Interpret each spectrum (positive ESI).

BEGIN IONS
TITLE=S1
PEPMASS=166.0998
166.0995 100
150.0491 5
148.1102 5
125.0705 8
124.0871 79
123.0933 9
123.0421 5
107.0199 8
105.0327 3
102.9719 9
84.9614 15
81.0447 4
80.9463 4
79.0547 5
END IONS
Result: Mass differences fit HNCO to 123.0933. Small ions: 79.0547 C6H7+. Observed at 386 s.

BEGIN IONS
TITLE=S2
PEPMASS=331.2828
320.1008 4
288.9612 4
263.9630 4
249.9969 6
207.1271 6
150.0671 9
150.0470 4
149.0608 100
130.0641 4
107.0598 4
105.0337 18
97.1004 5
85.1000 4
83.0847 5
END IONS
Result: Ion formula C19H39O4+; adduct and structure open. Observed at 423 s.

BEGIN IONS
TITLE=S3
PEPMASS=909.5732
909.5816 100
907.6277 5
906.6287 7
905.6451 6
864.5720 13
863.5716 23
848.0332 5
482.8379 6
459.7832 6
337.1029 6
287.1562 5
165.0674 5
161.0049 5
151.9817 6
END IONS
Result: Mass differences fit CH2O2 to 863.5716. Observed at 416 s.

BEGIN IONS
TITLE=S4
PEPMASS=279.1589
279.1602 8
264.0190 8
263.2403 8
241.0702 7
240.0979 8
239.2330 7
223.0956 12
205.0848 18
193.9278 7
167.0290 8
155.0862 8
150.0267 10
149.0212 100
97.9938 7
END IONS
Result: C16H23O4+; most likely C16H22O4 as [M+H]+. No structure assigned. Much of the strong signal is not assigned to this ion. Observed at 365 s.

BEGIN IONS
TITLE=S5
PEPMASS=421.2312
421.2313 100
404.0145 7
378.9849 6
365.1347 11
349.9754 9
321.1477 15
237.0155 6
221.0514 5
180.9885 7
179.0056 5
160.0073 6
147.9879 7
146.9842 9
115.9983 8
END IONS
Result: Best ion formula, uncertain: C18H39NaO7P+. Observed at 357 s.

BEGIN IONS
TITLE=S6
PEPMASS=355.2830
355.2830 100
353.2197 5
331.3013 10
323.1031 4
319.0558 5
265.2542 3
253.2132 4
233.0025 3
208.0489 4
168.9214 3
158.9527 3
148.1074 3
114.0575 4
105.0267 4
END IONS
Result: Best ion formula, uncertain: C21H39O4+. A better scan would help confirm this. Observed at 393 s.

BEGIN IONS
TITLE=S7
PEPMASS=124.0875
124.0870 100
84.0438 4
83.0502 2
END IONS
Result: Best ion formula, uncertain: C6H10N3+. A better scan would help confirm this. Observed at 351 s.

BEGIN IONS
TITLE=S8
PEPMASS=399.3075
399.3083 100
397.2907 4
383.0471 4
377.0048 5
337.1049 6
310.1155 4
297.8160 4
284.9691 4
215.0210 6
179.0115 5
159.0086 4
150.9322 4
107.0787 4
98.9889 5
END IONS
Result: Best ion formula, uncertain: C21H44NaO5+. Another ion of the same compound would help confirm this. Observed at 392 s.

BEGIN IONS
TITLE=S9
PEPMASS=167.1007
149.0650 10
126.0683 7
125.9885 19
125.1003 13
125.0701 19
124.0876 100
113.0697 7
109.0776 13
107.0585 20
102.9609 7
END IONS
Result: Best ion formula, uncertain: C8H12N3O+. The selected precursor is its M+1 isotope peak. Observed at 429 s.

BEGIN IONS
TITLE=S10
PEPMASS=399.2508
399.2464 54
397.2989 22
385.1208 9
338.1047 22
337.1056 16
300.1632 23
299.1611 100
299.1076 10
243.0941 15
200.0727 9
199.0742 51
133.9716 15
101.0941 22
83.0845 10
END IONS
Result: Small ions: 83.0845 C6H11+. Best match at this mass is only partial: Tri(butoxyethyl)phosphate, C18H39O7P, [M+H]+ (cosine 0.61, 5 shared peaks). Observed at 356 s.

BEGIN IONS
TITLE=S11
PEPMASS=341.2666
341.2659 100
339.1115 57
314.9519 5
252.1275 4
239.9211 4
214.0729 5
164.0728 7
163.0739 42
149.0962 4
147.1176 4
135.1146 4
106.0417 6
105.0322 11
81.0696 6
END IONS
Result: Best ion formula, uncertain: C20H37O4+. A better scan would help confirm this. Observed at 390 s.

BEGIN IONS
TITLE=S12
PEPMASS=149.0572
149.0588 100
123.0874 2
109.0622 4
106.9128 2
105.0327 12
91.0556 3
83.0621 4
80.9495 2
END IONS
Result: C7H10NaO2+; most likely C7H10O2 as [M+Na]+. No structure assigned. Observed at 432 s.

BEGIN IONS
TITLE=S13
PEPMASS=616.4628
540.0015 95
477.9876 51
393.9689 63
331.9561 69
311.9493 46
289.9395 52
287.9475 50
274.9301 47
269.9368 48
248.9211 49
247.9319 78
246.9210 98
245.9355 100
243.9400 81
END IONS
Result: Ion formula C30H66NO11+; adduct and structure open. A better scan would help confirm this. Much of the strong signal is not assigned to this ion. Observed at 290 s.

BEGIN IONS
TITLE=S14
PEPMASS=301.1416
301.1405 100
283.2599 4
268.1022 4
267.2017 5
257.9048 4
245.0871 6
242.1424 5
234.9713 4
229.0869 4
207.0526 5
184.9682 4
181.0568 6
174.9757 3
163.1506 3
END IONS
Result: Best ion formula, uncertain: C16H22NaO4+. A better scan would help confirm this. Observed at 365 s.

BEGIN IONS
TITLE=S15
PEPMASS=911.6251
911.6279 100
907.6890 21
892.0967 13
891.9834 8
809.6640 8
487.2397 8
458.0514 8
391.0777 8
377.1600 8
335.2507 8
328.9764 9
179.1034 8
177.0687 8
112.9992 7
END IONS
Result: Ion formula C45H92NaO16+; adduct and structure open. Another ion of the same compound would help confirm this. Observed at 371 s.

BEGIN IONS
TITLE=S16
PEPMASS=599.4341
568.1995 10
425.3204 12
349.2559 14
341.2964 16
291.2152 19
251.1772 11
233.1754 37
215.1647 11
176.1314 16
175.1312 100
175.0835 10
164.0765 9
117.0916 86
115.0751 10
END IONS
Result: Best ion formula, uncertain: C30H63O11+. Observed at 291 s.
Peak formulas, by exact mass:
  115.0751 C6H11O2+
  117.0916 C6H13O2+
  215.1647 C12H23O3+
  233.1754 C12H25O4+
  291.2152 C15H31O5+
  349.2559 C18H37O6+

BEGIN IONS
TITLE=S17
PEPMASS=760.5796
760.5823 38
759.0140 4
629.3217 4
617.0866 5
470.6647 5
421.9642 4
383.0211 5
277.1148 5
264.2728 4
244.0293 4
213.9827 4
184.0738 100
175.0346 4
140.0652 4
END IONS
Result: Likely the lipid PC 34:1 (C42H82NO8P, [M+H]+). A better scan would help confirm this. Observed at 408 s.
Peak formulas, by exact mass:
  184.0738 C5H15NO4P+
  760.5823 C42H83NO8P+ precursor

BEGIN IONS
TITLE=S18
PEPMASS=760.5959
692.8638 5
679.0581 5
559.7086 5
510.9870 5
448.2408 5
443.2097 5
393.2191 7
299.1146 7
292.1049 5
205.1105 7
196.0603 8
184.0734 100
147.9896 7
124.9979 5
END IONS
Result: A weak lead: SM 36:3;O3, C41H79N2O7P, [M+NH4]+. Observed at 408 s.
Peak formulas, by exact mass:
  124.9979 C4HN2O3+
  184.0734 C5H15NO4P+
  196.0603 C9H10NO4+
  292.1049 C10H19N3O5P+

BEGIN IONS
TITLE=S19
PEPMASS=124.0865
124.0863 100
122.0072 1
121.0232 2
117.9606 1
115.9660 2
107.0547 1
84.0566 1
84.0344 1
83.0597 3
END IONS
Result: Best ion formula, uncertain: C6H10N3+. Observed at 398 s.

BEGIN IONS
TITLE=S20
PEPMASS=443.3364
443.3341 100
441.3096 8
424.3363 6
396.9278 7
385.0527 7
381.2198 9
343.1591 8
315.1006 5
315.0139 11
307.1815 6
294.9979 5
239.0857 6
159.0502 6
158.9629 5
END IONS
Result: Best ion formula, uncertain: C23H48NaO6+. Another ion of the same compound would help confirm this. Observed at 393 s.

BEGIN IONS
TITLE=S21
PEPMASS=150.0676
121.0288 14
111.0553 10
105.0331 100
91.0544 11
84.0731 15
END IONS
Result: Small ions: 91.0544 C7H7+. Observed at 353 s.

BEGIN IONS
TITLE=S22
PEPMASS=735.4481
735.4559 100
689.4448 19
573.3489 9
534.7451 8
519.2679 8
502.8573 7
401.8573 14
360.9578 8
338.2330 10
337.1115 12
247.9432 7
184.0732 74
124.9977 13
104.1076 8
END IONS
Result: Mass differences fit CH2O2 to 689.4448. Small ions: 104.1076 C5H14NO+. Observed at 377 s.

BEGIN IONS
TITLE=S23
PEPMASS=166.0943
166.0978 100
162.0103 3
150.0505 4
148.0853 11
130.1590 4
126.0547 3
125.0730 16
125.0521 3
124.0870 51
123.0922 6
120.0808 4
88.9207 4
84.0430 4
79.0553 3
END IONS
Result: No annotation. Observed at 414 s.

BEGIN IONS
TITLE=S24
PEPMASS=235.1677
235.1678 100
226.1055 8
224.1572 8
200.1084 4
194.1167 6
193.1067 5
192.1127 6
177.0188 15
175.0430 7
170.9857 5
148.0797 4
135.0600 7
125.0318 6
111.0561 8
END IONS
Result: Best ion formula, uncertain: C15H23O2+. A better scan would help confirm this. Observed at 345 s.

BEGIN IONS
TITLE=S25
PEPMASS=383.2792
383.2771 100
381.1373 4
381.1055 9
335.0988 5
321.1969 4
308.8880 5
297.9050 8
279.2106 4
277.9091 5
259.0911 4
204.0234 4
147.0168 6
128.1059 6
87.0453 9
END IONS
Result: Best ion formula, uncertain: C22H39O5+. A better scan would help confirm this. Observed at 433 s.

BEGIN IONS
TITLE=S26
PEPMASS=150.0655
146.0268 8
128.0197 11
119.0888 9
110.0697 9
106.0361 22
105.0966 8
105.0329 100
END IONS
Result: Ranked ion formulas (unconfirmed): C7H8N3O+, score 0.10. Observed at 342 s.

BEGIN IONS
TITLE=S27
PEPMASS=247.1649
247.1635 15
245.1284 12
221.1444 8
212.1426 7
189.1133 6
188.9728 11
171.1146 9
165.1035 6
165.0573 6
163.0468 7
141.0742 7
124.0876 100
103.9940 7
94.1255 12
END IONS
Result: Best ion formula, uncertain: C12H19N6+. A better scan would help confirm this. Observed at 431 s.
Peak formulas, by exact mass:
  124.0876 C6H10N3+ (C6H9N3 lost)
  189.1133 C10H13N4+ (C2H6N2 lost)

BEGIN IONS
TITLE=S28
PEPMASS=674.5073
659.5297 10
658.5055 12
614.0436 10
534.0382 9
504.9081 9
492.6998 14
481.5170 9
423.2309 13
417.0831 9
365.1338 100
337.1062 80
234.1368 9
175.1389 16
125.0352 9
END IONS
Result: Best ion formula, uncertain: C33H72NO12+. A better scan would help confirm this. Observed at 308 s.

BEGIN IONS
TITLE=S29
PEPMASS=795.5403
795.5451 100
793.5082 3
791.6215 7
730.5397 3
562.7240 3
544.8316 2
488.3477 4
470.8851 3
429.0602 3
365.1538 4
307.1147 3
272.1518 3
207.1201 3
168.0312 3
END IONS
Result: Best ion formula, uncertain: C39H80NaO14+. Another ion of the same compound would help confirm this. Observed at 340 s.

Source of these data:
MS platform: impact
This injection: run type: blank; method: C18 reverse phase, ESI positive, Maxis Impact HD
Title: Malawi Legume Study
Accession: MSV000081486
